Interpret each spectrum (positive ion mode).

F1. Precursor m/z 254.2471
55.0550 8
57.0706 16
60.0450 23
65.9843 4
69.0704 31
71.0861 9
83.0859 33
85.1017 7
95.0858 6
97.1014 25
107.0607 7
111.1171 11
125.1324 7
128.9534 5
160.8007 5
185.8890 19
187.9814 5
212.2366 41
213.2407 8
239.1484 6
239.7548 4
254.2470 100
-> Precursor loses C2H2O to 212.2366. C16H32NO+; most likely C16H31NO as [M+H]+. No structure assigned. tR 6.9 min.

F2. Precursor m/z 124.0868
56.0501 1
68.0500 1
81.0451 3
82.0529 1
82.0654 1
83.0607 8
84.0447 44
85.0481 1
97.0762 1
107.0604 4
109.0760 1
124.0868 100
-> C6H10N3+; most likely C6H9N3 as [M+H]+. No structure assigned. tR 7.3 min.

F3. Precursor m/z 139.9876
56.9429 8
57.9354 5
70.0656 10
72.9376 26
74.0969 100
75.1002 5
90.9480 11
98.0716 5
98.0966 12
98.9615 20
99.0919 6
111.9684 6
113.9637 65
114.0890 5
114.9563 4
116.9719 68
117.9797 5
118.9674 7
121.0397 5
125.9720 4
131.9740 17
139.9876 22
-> Likely inorganic or metal-containing ion. A better scan would help confirm this. tR 6.8 min.

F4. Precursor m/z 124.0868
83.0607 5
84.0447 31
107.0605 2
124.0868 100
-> Best ion formula, uncertain: C6H10N3+. tR 7.1 min.

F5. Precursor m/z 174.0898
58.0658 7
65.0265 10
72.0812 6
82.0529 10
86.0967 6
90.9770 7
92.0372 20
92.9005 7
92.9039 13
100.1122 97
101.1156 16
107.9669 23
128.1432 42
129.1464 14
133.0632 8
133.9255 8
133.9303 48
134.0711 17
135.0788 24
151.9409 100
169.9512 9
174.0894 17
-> By mass alone: 134.0711 C7H8N3+, 86.0967 C5H12N+. tR 7.2 min.

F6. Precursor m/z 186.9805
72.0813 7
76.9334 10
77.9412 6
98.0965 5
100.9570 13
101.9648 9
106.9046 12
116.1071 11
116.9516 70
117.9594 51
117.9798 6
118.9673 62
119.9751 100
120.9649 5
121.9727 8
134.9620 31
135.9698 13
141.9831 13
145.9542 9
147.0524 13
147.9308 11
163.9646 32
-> Likely inorganic or metal-containing ion. tR 7.0 min.

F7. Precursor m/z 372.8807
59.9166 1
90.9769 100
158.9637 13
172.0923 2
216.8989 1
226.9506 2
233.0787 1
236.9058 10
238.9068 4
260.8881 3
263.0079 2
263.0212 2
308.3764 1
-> Likely inorganic or metal-containing ion. tR 6.9 min.

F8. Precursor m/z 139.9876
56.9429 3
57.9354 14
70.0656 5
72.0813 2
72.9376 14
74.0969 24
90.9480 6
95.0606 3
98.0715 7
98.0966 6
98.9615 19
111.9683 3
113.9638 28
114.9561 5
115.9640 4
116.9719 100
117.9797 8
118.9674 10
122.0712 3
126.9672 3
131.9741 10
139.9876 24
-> Likely inorganic or metal-containing ion. tR 7.2 min.

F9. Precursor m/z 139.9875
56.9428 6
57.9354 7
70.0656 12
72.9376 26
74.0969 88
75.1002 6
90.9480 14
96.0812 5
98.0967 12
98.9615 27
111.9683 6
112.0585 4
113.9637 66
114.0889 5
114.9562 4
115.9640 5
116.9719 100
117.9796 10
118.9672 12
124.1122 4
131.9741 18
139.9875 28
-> Likely inorganic or metal-containing ion. tR 7.0 min.

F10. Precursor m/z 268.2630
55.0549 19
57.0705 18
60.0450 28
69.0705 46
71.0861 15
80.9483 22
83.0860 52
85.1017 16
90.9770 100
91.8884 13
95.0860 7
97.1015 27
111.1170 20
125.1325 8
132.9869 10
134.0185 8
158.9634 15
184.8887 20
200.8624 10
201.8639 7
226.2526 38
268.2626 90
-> Precursor loses C2H2O to 226.2526. Best ion formula, uncertain: C17H34NO+. tR 6.9 min.
Chance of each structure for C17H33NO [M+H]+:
  N-[(E)-pentadec-2-enyl]acetamide, CCCCCCCCCCCCC=CCNC(C)=O 0.37
  something else 0.63

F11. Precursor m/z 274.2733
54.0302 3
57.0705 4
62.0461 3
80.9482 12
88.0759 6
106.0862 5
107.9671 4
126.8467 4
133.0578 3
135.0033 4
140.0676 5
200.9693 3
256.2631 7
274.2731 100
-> Precursor loses H2O to 256.2631. Fragments: 256.2631 C16H34NO+, 88.0759 C4H10NO+. Composition C16H36NO2+; not identified further. tR 7.0 min.

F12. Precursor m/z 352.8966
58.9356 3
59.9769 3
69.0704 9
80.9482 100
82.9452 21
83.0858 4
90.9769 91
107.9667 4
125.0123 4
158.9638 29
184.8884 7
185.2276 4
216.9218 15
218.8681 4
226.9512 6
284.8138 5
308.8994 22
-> Likely inorganic or metal-containing ion. tR 6.9 min.

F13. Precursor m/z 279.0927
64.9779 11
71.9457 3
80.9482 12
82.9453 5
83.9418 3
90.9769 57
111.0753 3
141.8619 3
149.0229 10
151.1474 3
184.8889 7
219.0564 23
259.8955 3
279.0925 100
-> Best ion formula, uncertain: C18H16OP+. A better scan would help confirm this. Much of the strong signal is not assigned to this ion. tR 7.0 min.

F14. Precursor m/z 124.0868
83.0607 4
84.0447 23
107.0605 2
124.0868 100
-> Fragment formulas: 107.0605 C6H7N2+, 83.0607 C4H7N2+. C6H10N3+; most likely C6H9N3 as [M+H]+. No structure assigned. tR 6.9 min.

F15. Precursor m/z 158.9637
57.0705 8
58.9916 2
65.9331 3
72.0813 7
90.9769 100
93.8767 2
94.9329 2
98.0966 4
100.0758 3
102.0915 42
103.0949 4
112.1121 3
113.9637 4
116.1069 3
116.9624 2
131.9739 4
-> Likely inorganic or metal-containing ion. tR 7.2 min.

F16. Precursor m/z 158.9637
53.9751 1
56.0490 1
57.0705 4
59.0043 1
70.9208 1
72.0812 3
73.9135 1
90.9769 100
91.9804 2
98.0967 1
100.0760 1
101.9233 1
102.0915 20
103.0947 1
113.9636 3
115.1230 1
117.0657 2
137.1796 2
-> Likely inorganic or metal-containing ion. tR 7.0 min.

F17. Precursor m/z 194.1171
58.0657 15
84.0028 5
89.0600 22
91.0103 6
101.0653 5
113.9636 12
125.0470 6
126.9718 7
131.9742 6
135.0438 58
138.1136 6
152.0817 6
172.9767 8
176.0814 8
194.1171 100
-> Precursor loses C3H9N to 135.0438. Best ion formula, uncertain: C11H16NO2+. tR 7.0 min.
Chance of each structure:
  1,3-Benzodioxolylbutanamine, CCC(N)Cc1ccc2c(c1)OCO2 as [M+H]+ 0.11
  (3-carboxyphenyl)methyl-trimethylazanium, C[N+](C)(C)Cc1cccc(C(=O)O)c1 as [M]+ 0.05
  something else 0.84

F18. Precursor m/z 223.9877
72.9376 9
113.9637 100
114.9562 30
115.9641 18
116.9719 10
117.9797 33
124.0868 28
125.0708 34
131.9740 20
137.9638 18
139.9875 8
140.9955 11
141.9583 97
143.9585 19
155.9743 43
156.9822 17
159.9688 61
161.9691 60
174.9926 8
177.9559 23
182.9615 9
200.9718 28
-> Likely inorganic or metal-containing ion. tR 7.0 min.

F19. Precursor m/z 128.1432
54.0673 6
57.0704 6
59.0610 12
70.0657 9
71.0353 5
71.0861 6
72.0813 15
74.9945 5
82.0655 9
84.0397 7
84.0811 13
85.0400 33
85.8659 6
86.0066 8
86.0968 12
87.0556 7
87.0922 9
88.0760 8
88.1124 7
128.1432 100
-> Precursor loses C3H6 to 86.0968, C4H8 to 72.0813. Fragment formulas: 86.0968 C5H12N+, 84.0811 C5H10N+, 72.0813 C4H10N+. Best ion formula, uncertain: C8H18N+. tR 7.1 min.

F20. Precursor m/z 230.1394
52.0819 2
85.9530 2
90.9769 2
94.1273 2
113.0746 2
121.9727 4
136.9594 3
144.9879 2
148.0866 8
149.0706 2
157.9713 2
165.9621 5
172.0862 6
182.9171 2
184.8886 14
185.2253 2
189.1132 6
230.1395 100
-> Composition C12H16N5+; not identified further. A better scan would help confirm this. tR 6.9 min.

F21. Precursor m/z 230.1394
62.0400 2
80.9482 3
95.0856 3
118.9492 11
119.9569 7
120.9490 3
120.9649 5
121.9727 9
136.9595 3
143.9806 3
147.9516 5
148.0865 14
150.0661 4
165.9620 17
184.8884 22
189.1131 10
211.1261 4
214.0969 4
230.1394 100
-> Best ion formula, uncertain: C12H16N5+. This spectrum alone may not be enough to confirm it. tR 7.2 min.

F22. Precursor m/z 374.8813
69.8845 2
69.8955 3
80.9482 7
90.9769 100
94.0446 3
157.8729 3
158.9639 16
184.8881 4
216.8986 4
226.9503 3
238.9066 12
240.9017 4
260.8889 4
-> Likely inorganic or metal-containing ion. tR 7.1 min.

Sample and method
Sample origin: Homo sapiens
Mass spectrometer: Q Exactive
Sample: material: blood plasma
Data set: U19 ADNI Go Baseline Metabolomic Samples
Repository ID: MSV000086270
